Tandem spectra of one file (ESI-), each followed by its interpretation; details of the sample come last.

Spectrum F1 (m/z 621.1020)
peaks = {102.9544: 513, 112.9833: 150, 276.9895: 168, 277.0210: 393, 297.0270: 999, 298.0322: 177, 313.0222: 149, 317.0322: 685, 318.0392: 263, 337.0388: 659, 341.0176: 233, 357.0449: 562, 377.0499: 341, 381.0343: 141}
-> Formula candidates: C23H29N2O14S2- (100% of fragment height). The first would be C23H30N2O14S2 as [M-H]-. Elutes at 8.4 min. Energy setting: 47.

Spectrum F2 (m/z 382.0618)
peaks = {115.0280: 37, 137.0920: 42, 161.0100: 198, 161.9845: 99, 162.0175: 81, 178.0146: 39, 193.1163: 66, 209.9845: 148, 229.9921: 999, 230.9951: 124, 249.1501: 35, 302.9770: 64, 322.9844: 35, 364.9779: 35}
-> Unassigned. Elutes at 7.8 min. Energy setting: 28.1.

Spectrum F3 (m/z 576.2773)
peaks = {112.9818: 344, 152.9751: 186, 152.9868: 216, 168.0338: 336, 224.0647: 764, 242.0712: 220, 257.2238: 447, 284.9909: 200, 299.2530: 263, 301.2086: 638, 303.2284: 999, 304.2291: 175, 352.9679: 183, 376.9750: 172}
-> Best ion formula, uncertain: C26H49ClNNaO7P-. Another ion of the same compound would help confirm this. Elutes at 8.2 min. Energy setting: 44.

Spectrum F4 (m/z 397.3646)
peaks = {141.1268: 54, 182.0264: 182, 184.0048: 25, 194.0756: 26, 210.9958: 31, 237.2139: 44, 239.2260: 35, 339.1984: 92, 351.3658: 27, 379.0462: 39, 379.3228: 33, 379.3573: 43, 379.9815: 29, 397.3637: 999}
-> No annotation. Elutes at 10.0 min. Energy setting: 29.

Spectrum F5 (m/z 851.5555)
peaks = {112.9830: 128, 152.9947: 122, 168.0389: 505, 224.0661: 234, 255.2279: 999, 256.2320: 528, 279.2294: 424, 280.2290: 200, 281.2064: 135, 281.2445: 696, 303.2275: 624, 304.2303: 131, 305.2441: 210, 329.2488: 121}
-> Best ion formula, uncertain: C47H81NO10P-. The selected precursor is its M+1 isotope peak. Elutes at 11.0 min. Energy setting: 66.

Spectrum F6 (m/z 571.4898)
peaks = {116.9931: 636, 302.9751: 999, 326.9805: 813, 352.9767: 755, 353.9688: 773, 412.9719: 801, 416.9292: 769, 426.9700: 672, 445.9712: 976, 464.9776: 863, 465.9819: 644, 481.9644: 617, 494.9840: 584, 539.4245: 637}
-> Best ion formula, uncertain: C34H67O6-. Much of the strong signal is not assigned to this ion. Elutes at 14.9 min. Energy setting: 43.

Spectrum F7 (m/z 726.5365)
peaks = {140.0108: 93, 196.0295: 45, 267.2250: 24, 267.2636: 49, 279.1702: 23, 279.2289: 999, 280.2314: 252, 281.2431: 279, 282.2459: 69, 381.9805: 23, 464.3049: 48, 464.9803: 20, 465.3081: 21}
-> The ion is C41H77NO7P-. Much of the strong signal is not assigned to this ion. Elutes at 11.1 min. Energy setting: 56.

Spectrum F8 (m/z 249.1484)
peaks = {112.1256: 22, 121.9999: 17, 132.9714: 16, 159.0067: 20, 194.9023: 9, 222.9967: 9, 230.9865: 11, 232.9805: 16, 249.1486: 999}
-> Best ion formula, uncertain: C15H21O3-. Elutes at 7.8 min. Energy setting: 17.

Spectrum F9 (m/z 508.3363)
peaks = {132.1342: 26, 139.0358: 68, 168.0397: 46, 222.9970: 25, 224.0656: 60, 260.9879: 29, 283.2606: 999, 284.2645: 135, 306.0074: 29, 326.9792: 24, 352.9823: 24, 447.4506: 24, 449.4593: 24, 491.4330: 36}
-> Best ion formula, uncertain: C25H51NO7P-. A better scan would help confirm this. Elutes at 10.6 min. Energy setting: 38.2.
Annotated peaks: m/z 283.2606 C18H35O2-

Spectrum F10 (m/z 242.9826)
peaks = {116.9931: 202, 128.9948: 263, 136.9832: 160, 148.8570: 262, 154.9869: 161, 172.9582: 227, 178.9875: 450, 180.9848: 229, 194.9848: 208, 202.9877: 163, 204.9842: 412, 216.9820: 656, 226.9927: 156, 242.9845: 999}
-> Not annotated. Elutes at 16.4 min. Energy setting: 17.

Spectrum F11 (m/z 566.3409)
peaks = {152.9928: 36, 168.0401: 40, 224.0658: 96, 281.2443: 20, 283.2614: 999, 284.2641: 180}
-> Formula candidates: C29H48N3O8- (82% of fragment height). Elutes at 9.8 min. Energy setting: 43.

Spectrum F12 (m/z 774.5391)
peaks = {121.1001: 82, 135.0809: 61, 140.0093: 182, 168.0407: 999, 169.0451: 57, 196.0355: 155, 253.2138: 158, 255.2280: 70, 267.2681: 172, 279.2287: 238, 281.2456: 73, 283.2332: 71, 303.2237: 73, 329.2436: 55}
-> A weak lead: PE O-40:7, C45H78NO7P, [M-H]-. The call may need more than this one scan. Elutes at 11.1 min. Energy setting: 59.5.
Annotated peaks: m/z 135.0809 C9H11O-; m/z 196.0355 C5H11NO5P-; m/z 253.2138 C16H29O2-; m/z 267.2681 C18H35O-; m/z 281.2456 C18H33O2-

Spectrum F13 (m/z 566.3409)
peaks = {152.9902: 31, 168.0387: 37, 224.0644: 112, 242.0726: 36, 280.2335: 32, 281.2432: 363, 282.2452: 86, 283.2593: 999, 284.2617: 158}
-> Best ion formula, uncertain: C27H53NO9P-. The call may need more than this one scan. Much of the strong signal is not assigned to this ion. Elutes at 16.9 min. Energy setting: 43.

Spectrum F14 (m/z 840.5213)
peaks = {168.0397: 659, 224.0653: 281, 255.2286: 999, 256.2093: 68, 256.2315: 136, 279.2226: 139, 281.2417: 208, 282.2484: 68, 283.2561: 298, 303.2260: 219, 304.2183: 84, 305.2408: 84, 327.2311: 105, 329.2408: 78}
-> Not annotated. Elutes at 15.1 min. Energy setting: 65.

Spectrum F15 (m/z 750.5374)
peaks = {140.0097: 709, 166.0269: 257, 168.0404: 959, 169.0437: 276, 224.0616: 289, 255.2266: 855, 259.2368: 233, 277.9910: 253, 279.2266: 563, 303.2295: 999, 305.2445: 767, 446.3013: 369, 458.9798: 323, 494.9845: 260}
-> A weak lead: PE O-38:5, C43H78NO7P, [M-H]-. Elutes at 11.4 min. Energy setting: 58.

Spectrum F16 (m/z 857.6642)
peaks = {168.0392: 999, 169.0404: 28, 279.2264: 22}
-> Best ion formula, uncertain: C48H94N2O8P-. Elutes at 12.9 min. Energy setting: 66.

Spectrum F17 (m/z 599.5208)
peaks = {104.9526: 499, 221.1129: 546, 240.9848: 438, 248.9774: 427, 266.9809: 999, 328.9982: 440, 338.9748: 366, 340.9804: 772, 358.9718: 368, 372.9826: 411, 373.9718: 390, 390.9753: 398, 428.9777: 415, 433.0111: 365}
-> Best ion formula, uncertain: C36H71O6-. Much of the strong signal is not assigned to this ion. Elutes at 13.3 min. Energy setting: 45.5.

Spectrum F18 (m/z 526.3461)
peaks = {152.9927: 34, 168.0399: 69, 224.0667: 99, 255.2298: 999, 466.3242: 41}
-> Formula candidates: C27H48N3O7- (100% of fragment height). Elutes at 9.6 min. Energy setting: 40.

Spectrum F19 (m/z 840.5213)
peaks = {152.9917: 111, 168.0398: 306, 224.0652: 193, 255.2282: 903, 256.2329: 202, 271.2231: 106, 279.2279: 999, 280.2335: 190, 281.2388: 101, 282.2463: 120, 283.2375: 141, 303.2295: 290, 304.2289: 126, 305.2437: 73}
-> No annotation. Elutes at 10.9 min. Energy setting: 65.

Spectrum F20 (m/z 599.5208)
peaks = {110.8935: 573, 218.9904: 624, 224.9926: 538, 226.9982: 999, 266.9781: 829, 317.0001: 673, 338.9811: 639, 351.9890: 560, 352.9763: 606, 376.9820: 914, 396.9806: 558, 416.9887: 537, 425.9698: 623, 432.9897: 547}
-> Best ion formula, uncertain: C36H71O6-. Much of the strong signal is not assigned to this ion. Elutes at 15.2 min. Energy setting: 45.5.

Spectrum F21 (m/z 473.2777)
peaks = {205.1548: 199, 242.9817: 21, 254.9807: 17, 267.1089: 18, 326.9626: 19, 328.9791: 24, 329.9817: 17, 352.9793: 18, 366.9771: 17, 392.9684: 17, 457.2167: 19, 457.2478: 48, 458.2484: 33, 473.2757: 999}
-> Formula candidates: C30H37N2O3- (26% of fragment height). Elutes at 16.7 min. Energy setting: 35.4.

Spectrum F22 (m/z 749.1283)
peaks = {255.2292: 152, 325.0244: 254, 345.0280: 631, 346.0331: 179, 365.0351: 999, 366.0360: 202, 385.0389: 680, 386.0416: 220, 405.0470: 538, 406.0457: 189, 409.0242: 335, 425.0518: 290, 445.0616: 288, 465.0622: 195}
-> Formula candidates: C23H35N4O20P2- (100% of fragment height). Elutes at 9.1 min. Energy setting: 57.

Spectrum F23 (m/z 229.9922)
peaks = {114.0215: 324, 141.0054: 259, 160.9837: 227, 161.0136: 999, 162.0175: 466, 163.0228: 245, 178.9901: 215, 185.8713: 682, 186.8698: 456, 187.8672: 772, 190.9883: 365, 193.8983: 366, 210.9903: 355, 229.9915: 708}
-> No confident match or formula. Elutes at 12.9 min. Energy setting: 16.

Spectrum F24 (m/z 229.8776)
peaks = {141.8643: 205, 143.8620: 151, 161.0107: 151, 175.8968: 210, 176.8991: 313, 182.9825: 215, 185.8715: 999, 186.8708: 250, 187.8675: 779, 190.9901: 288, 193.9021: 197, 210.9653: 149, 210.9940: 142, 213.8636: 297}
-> Mass differences fit HCl to 193.9021, C2H2O to 187.8675, HNCO to 186.8708. Elutes at 16.3 min. Energy setting: 16.

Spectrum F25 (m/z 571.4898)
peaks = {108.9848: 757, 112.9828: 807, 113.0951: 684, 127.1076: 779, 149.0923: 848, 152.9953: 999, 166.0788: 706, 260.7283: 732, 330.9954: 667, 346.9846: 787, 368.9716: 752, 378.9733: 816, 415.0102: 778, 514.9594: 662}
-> Best ion formula, uncertain: C34H67O6-. Much of the strong signal is not assigned to this ion. Elutes at 13.3 min. Energy setting: 43.

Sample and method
Species: Homo sapiens
Instrument: Agilent 6550 QTOF
Study design: Case-control metabolomics of follicular fluid from women undergoing IVF, comparing women with unexplained infertility to controls whose male partners had abnormal semen parameters. Samples were analysed by HILIC and reversed-phase LC-MS/MS in positive and negative modes.
Method: RPLC negative mode
Clinical group: unexplained infertility
Material: follicular fluid
Sample: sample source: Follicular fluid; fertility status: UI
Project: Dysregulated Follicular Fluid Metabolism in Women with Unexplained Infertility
